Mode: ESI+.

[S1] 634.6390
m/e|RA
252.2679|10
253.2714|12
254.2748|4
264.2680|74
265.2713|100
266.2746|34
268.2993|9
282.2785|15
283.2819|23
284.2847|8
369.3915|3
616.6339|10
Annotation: Ion formula probably C42H82NO2+. The selected precursor is its M+2 isotope peak. Observed at 65.2 min.

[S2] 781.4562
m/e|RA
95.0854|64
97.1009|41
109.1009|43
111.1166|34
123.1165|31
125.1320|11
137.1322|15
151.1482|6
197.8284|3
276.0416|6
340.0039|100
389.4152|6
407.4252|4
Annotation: Fragments with one fitting formula: 151.1482 C11H19+, 137.1322 C10H17+, 125.1320 C9H17+, 123.1165 C9H15+, 111.1166 C8H15+, 109.1009 C8H13+, 97.1009 C7H13+, 95.0854 C7H11+. No confident formula. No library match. Observed at 65.4 min.

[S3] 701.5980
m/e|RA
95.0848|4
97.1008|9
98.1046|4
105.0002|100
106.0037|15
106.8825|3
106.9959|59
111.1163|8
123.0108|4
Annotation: Fragments with one fitting formula: 111.1163 C8H15+, 97.1008 C7H13+. No confident formula. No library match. Observed at 65.6 min.

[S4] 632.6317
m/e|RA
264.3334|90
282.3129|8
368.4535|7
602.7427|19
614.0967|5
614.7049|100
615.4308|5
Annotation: The ion is C42H82NO2+. This scan alone may not settle the call. Some main peaks are unassigned, so the spectrum may be mixed. Observed at 65.2 min.

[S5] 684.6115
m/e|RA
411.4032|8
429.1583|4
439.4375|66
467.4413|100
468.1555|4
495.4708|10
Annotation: The ion is C41H82NO6+. This scan alone may not settle the call. Observed at 65.5 min.

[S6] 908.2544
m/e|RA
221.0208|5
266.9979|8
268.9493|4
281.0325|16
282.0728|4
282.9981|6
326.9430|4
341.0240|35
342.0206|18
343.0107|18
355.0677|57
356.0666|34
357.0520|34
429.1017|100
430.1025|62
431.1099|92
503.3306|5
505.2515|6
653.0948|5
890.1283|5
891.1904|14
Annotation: Likely siloxane background ion. This scan alone may not settle the call. Estimated probability 0.93. Observed at 65.9 min.

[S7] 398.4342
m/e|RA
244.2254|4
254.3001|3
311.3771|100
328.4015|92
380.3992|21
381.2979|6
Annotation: Ion formula probably C26H56NO+. This scan alone may not settle the call. Some main peaks are unassigned, so the spectrum may be mixed. Observed at 65.8 min.

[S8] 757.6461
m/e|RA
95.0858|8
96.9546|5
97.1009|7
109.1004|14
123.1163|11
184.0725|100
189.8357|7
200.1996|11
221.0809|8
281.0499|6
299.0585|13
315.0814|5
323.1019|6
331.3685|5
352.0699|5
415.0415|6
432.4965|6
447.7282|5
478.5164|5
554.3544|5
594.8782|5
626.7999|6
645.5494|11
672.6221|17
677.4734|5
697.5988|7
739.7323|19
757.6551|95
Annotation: Fragments with one fitting formula: 123.1163 C9H15+, 109.1004 C8H13+, 97.1009 C7H13+, 95.0858 C7H11+. No confident formula. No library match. Observed at 65.5 min.

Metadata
Organism or sample type: Homo sapiens
MS platform: LTQ Orbitrap Velos
Material: primary lung fibroblasts
Time: 0 h
Treatment: icMERS-CoV infection
Method: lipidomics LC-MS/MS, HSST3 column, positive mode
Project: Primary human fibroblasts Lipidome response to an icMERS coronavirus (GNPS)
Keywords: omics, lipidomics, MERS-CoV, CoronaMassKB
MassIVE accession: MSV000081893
